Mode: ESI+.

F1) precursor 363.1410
123.0796(2) [C8H11O+] 133.0999(3) [C10H13+] 135.0791(3) [C9H11O+] 149.0221(2) [C8H5O3+] 173.0942(2) 215.1042(3) [C12H16NaO2+]
225.1250(3) [C14H18NaO+] 229.1201(3) [C13H18NaO2+] 257.1157(3) [C16H17O3+] 257.1517(4) 271.1291(3) [C15H20NaO3+ loss of C2H4O4] 271.1663(3)
281.1513(4) 285.1110(2) [C17H17O4+ loss of H7NaO3] 285.1486(4) 289.1405(3) [C15H22NaO4+ loss of C2H2O3] 299.1638(7) 303.1572(6)
317.1729(4) 327.1567(4) 345.1683(6) 363.1407(100) [precursor]
Interpretation: Ion C17H24NaO7+, likely [M+Na]+ of C17H24O7; structure open. Likely class: Benzene and substituted derivatives. This ion alone may not settle the call. Eluted at 642 s.

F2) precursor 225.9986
179.9933(100) [C8H6NS2+ loss of CH2O2] 198.0039(7) [C8H8NOS2+ loss of CO] 207.9882(74) [C9H6NOS2+ loss of H2O] 225.9988(27) [precursor]
Interpretation: Likely 2-(1,3-benzothiazol-2-ylsulfanyl)acetic acid, O=C(O)CSc1nc2ccccc2s1 (C9H7NO2S2, [M+H]+). Likely class: Benzothiazoles. Eluted at 637 s.
Candidates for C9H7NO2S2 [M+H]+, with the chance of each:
  2-(1,3-benzothiazol-2-ylsulfanyl)acetic acid, O=C(O)CSc1nc2ccccc2s1 0.79
  other 0.21

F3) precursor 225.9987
179.9933(100) [C8H6NS2+ loss of CH2O2] 198.0040(6) [C8H8NOS2+ loss of CO] 207.9882(74) [C9H6NOS2+ loss of H2O] 225.9988(28) [precursor]
Interpretation: Likely 2-(1,3-benzothiazol-2-ylsulfanyl)acetic acid, O=C(O)CSc1nc2ccccc2s1 (C9H7NO2S2, [M+H]+). Likely class: Benzothiazoles. Eluted at 645 s.
Candidates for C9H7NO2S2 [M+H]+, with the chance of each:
  2-(1,3-benzothiazol-2-ylsulfanyl)acetic acid, O=C(O)CSc1nc2ccccc2s1 0.79
  other 0.21

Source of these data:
Source given for the study: environmental samples
MS platform: Q Exactive
Study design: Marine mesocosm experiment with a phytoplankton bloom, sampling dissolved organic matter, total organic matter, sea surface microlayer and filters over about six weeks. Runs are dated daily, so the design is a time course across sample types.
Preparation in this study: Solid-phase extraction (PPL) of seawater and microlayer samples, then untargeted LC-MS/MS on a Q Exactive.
Setting: seaspray mesocosm
Extract: solid-phase extraction (PPL)
Material: dissolved organic matter
Project: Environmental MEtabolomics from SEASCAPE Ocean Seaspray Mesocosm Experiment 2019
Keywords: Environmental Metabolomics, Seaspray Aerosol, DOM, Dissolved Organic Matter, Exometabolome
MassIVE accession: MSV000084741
